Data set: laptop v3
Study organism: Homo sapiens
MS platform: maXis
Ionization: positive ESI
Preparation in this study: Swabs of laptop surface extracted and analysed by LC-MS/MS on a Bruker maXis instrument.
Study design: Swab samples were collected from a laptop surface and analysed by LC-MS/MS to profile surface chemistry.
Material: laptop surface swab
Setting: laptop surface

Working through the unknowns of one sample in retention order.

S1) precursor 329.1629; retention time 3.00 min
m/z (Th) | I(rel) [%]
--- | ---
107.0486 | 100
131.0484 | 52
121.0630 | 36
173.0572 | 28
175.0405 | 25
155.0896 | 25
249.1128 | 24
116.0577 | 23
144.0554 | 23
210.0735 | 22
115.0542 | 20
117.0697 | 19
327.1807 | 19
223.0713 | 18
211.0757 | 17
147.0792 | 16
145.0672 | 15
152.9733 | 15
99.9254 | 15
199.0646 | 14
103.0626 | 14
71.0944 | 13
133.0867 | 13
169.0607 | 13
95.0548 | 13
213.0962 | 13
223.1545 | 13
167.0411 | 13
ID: Low-mass fragments fit 133.0867 C6H13O3+, 117.0697 C9H9+, 115.0542 C9H7+.

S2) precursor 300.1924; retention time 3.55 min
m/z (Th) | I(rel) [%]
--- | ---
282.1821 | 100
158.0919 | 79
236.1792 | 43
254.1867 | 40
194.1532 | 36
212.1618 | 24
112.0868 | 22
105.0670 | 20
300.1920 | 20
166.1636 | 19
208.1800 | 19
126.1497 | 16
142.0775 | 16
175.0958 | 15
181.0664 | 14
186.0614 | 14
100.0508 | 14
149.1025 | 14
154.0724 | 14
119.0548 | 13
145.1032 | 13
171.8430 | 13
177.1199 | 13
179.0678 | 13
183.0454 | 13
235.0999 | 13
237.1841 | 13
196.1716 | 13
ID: Neutral losses: H2O to 282.1821, CH2O2 to 254.1867. Low-mass fragments fit 158.0919 C6H12N3O2+.

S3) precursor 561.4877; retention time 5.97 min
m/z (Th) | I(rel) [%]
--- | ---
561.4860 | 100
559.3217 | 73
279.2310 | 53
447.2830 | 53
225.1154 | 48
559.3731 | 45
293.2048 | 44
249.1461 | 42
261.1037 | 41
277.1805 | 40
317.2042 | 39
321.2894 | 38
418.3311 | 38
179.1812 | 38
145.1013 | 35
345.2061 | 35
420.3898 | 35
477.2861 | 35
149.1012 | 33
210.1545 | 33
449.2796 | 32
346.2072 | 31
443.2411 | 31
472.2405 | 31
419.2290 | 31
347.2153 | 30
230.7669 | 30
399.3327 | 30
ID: Ion formula probably C36H65O4+. This spectrum alone may not be enough to confirm it. Some main peaks are unassigned, so the spectrum may be mixed.

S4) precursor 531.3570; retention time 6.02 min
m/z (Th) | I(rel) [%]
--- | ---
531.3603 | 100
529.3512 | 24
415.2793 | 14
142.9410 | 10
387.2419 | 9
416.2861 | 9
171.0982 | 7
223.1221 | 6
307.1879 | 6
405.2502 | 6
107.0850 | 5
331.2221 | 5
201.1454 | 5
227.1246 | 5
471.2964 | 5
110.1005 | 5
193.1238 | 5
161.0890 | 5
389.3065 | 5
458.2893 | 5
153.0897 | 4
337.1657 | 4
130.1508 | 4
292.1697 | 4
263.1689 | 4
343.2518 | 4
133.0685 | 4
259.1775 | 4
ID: Low-mass fragments fit 107.0850 C8H11+.

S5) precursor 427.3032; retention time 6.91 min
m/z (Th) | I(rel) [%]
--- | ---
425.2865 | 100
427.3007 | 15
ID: Unknown.

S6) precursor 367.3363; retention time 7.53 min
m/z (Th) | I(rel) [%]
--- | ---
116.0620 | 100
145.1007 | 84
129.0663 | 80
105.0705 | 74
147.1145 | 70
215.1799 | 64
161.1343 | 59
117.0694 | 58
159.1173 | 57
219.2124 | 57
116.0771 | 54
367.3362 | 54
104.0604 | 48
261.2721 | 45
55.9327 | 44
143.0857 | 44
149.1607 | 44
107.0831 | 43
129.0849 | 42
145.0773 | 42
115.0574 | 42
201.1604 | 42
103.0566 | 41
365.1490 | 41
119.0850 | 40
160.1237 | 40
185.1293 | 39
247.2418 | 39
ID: Ion formula probably C27H43+. Some main peaks are unassigned, so the spectrum may be mixed.

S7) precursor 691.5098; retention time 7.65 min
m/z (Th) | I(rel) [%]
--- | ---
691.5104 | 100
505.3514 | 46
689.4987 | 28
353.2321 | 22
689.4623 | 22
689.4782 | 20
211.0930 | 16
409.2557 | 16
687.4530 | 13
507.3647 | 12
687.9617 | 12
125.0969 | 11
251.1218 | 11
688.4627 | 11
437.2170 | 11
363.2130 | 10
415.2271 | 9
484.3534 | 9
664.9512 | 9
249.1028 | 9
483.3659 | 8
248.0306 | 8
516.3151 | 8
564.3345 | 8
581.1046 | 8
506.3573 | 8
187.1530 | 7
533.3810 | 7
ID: Ranked ion formulas (unconfirmed): C36H71N2O10+ (61% of fragment height). Low-mass fragments fit 125.0969 C8H13O+.

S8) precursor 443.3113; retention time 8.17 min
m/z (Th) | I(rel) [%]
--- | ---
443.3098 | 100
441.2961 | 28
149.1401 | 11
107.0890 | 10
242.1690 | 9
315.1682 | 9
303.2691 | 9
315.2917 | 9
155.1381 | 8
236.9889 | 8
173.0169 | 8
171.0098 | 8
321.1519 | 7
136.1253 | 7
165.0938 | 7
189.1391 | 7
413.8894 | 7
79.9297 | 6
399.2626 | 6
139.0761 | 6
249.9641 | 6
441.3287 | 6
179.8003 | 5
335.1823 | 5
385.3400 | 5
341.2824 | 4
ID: Low-mass fragments fit 149.1401 C5H17N4O+, 139.0761 C8H11O2+.

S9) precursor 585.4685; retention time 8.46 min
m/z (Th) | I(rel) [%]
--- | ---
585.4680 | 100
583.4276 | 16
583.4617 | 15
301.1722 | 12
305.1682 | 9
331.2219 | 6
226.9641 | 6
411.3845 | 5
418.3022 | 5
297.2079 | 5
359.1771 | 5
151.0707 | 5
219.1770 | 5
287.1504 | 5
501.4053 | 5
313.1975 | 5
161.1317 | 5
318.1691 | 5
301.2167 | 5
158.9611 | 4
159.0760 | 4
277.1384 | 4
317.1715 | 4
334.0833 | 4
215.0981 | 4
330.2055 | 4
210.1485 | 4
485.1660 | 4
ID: Low-mass fragments fit 161.1317 C12H17+, 159.0760 C6H11N2O3+.

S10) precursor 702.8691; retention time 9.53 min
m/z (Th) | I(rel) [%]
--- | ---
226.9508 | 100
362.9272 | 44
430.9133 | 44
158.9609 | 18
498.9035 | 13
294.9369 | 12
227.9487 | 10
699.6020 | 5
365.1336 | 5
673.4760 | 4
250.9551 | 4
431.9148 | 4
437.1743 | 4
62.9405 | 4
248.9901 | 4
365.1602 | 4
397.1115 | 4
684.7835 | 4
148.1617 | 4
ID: Reads as salt cluster ion (C10H6O16F6Na9+).
